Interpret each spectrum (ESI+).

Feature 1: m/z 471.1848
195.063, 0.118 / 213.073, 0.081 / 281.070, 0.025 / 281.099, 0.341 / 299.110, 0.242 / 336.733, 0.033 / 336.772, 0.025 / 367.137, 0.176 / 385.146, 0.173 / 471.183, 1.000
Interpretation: [M+Na]+ of C20H32O11, probably CC(O)CC(=O)OC(C)CC(=O)OC(C)CC(=O)OC(C)CC(=O)OC(C)CC(=O)O. Class: Carboxylic acids and derivatives. Estimated probability 0.78. Retention time: 6.3 min.
Chance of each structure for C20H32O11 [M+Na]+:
CC(O)CC(=O)OC(C)CC(=O)OC(C)CC(=O)OC(C)CC(=O)OC(C)CC(=O)O 0.78
other 0.22
Annotated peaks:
471.183 C20H32NaO11+ (precursor)
385.146 C16H26NaO9+ (C4H6O2 lost)
367.137 C16H24NaO8+ (C4H8O3 lost)
299.110 C12H20NaO7+ (C8H12O4 lost)
281.099 C12H18NaO6+ (C8H14O5 lost)
213.073 C8H14NaO5+
195.063 C8H12NaO4+

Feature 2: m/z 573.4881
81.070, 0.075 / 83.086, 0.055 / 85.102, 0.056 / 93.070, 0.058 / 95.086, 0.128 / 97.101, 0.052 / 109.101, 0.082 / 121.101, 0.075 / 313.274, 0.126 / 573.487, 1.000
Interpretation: Ion formula probably C37H65O4+. Retention time: 6.8 min.
Annotated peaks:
573.487 C37H65O4+ (precursor)
313.274 C19H37O3+
121.101 C9H13+
109.101 C8H13+
97.101 C7H13+
95.086 C7H11+
93.070 C7H9+
85.102 C6H13+
83.086 C6H11+
81.070 C6H9+

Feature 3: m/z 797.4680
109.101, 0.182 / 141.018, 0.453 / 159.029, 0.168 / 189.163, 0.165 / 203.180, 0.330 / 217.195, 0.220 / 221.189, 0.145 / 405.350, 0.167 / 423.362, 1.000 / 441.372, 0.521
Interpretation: Tentatively Soyasaponin III, CC1(C)CC(O)C2(C)CCC3(C)C(=CCC4C5(C)CCC(OC6OC(C(=O)O)C(O)C(O)C6OC6OC(CO)C(O)C(O)C6O)C(C)(CO)C5CCC43C)C2C1 or a related isomer (C42H68O14, [M+H]+). Estimated probability 0.52. Retention time: 6.7 min.
Chance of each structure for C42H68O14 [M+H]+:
Soyasaponin III, CC1(C)CC(O)C2(C)CCC3(C)C(=CCC4C5(C)CCC(OC6OC(C(=O)O)C(O)C(O)C6OC6OC(CO)C(O)C(O)C6O)C(C)(CO)C5CCC43C)C2C1 0.29
other 0.71
Annotated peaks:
441.372 C30H49O2+
423.362 C30H47O+
217.195 C16H25+
203.180 C15H23+
189.163 C14H21+
159.029 C6H7O5+
141.018 C6H5O4+
109.101 C8H13+

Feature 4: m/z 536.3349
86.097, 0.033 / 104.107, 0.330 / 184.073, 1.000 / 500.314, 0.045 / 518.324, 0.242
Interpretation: Tentatively the lipid LPC 18:2;O (C26H50NO8P, [M+H]+). Estimated probability 0.94. Retention time: 6.9 min.
Annotated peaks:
518.324 C26H49NO7P+ (H2O lost)
500.314 C26H47NO6P+ (2 H2O lost)
184.073 C5H15NO4P+
104.107 C5H14NO+

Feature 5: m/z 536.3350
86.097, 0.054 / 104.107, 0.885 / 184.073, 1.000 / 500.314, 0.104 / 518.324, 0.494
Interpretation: Tentatively the lipid LPC 18:2;O (C26H50NO8P, [M+H]+). Estimated probability 0.95. Retention time: 6.9 min.
Annotated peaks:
518.324 C26H49NO7P+ (H2O lost)
500.314 C26H47NO6P+ (2 H2O lost)
184.073 C5H15NO4P+
104.107 C5H14NO+
86.097 C5H12N+

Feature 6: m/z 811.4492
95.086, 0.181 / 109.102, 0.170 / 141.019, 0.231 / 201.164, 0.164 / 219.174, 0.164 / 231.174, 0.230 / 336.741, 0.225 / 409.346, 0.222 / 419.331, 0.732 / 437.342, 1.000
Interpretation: Ion C42H67O15+, likely [M+H]+ of C42H66O15; structure open. Estimated probability 0.86. Retention time: 6.4 min.
Annotated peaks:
437.342 C30H45O2+
419.331 C30H43O+
409.346 C29H45O+
231.174 C16H23O+
219.174 C15H23O+
201.164 C15H21+
141.019 C6H5O4+
109.102 C8H13+
95.086 C7H11+

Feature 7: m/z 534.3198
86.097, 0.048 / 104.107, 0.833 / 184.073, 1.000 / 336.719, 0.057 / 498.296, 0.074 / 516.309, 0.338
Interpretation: Probably PC 18:2, C26H48NO8P, as [M+H]+. Estimated probability 0.87. Retention time: 6.6 min.
Annotated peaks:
516.309 C26H47NO7P+ (H2O lost)
498.296 C26H45NO6P+ (2 H2O lost)
184.073 C5H15NO4P+
104.107 C5H14NO+
86.097 C5H12N+

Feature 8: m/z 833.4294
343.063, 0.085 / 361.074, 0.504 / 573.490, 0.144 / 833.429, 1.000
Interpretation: Tentatively CC1(C)CCC2(C(=O)O)CCC3(C)C(=CCC4C5(C)CCC(OC6OC(C(=O)O)C(O)C(O)C6OC6OC(CO)C(O)C(O)C6O)C(C)(CO)C5CCC43C)C2C1 or a related isomer (C42H66O15, [M+Na]+). Estimated probability 0.52. Retention time: 6.4 min.
Chance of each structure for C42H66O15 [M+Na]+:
CC1(C)CCC2(C(=O)O)CCC3(C)C(=CCC4C5(C)CCC(OC6OC(C(=O)O)C(O)C(O)C6OC6OC(CO)C(O)C(O)C6O)C(C)(CO)C5CCC43C)C2C1 0.06
Azukisaponin III, CC1(C(=O)O)CCC2(C)CCC3(C)C(=CCC4C5(C)CCC(OC6OC(C(=O)O)C(O)C(O)C6OC6OC(CO)C(O)C(O)C6O)C(C)(CO)C5CCC43C)C2C1 0.06
other 0.88
Annotated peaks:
833.429 C42H66NaO15+ (precursor)
361.074 C12H18NaO11+
343.063 C12H16NaO10+

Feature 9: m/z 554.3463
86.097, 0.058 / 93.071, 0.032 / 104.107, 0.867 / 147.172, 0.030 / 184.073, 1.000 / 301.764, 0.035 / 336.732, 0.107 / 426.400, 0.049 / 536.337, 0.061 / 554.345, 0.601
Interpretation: Tentatively the lipid PC 18:0;O (C26H52NO9P, [M+H]+). Estimated probability 0.90. Retention time: 6.3 min.
Annotated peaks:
554.345 C26H53NO9P+ (precursor)
536.337 C26H51NO8P+ (H2O lost)
184.073 C5H15NO4P+
104.107 C5H14NO+
86.097 C5H12N+

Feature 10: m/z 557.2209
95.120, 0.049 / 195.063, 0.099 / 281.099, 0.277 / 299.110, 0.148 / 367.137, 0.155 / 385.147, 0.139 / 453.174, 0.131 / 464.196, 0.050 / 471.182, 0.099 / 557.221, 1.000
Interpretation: [M+Na]+ of C24H38O13, probably CC(O)CC(=O)OC(C)CC(=O)OC(C)CC(=O)OC(C)CC(=O)OC(C)CC(=O)OC(C)CC(=O)O. Class: Carboxylic acids and derivatives. Estimated probability 0.79. Retention time: 6.8 min.
Chance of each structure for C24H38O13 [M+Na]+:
CC(O)CC(=O)OC(C)CC(=O)OC(C)CC(=O)OC(C)CC(=O)OC(C)CC(=O)OC(C)CC(=O)O 0.79
other 0.21
Annotated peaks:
557.221 C24H38NaO13+ (precursor)
471.182 C20H32NaO11+ (C4H6O2 lost)
385.147 C16H26NaO9+ (C8H12O4 lost)
367.137 C16H24NaO8+ (C8H14O5 lost)
299.110 C12H20NaO7+
281.099 C12H18NaO6+
195.063 C8H12NaO4+

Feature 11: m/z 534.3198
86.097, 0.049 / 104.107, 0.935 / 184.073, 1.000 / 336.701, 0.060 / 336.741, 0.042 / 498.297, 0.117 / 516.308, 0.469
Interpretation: Probably PC 18:2, C26H48NO8P, as [M+H]+. Estimated probability 0.87. Retention time: 6.6 min.
Annotated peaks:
516.308 C26H47NO7P+ (H2O lost)
498.297 C26H45NO6P+ (2 H2O lost)
184.073 C5H15NO4P+
104.107 C5H14NO+
86.097 C5H12N+

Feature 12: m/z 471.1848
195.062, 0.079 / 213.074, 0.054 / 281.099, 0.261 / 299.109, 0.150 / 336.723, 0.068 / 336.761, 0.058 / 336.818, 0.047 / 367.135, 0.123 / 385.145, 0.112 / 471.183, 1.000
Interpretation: Ion C20H32NaO11+, likely [M+Na]+ of C20H32O11; structure open. This ion alone may not settle the call. Estimated probability 0.79. Retention time: 6.3 min.
Annotated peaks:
471.183 C20H32NaO11+ (precursor)
367.135 C16H24NaO8+ (C4H8O3 lost)
299.109 C12H20NaO7+ (C8H12O4 lost)
281.099 C12H18NaO6+ (C8H14O5 lost)
213.074 C8H14NaO5+
195.062 C8H12NaO4+

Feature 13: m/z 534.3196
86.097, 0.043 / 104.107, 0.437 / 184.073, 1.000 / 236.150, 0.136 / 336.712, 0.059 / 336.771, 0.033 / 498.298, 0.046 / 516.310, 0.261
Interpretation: Probably PC 18:2, C26H48NO8P, as [M+H]+. Estimated probability 0.85. Retention time: 6.5 min.
Annotated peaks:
516.310 C26H47NO7P+ (H2O lost)
498.298 C26H45NO6P+ (2 H2O lost)
236.150 C10H22NO5+
184.073 C5H15NO4P+
104.107 C5H14NO+
86.097 C5H12N+

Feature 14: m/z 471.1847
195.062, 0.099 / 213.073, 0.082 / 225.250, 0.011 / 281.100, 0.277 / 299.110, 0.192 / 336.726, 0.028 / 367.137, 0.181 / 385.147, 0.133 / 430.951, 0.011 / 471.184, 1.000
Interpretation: [M+Na]+ of C20H32O11, probably CC(O)CC(=O)OC(C)CC(=O)OC(C)CC(=O)OC(C)CC(=O)OC(C)CC(=O)O. Class: Carboxylic acids and derivatives. Estimated probability 0.78. Retention time: 6.3 min.
Chance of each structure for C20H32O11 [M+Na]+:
CC(O)CC(=O)OC(C)CC(=O)OC(C)CC(=O)OC(C)CC(=O)OC(C)CC(=O)O 0.78
other 0.22
Annotated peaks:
471.184 C20H32NaO11+ (precursor)
385.147 C16H26NaO9+ (C4H6O2 lost)
367.137 C16H24NaO8+ (C4H8O3 lost)
299.110 C12H20NaO7+ (C8H12O4 lost)
281.100 C12H18NaO6+ (C8H14O5 lost)
213.073 C8H14NaO5+
195.062 C8H12NaO4+

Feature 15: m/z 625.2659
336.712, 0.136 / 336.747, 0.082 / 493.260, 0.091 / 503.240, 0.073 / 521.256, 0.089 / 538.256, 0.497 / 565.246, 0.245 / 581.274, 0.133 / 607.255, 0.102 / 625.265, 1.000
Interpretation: Ion formula probably C35H37N4O7+. Estimated probability 0.74. Retention time: 6.9 min.
Annotated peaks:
625.265 C35H37N4O7+ (precursor)
607.255 C35H35N4O6+ (H2O lost)
581.274 C34H37N4O5+ (CO2 lost)
565.246 C33H33N4O5+ (C2H4O2 lost)
503.240 C29H33N3O5+•

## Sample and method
Organism or sample type: Hylodesmum glutinosum
Instrument: Orbitrap Fusion
Setting: botanical garden, adult live plants
Data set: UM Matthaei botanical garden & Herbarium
Keywords: Plant peptides
Accession: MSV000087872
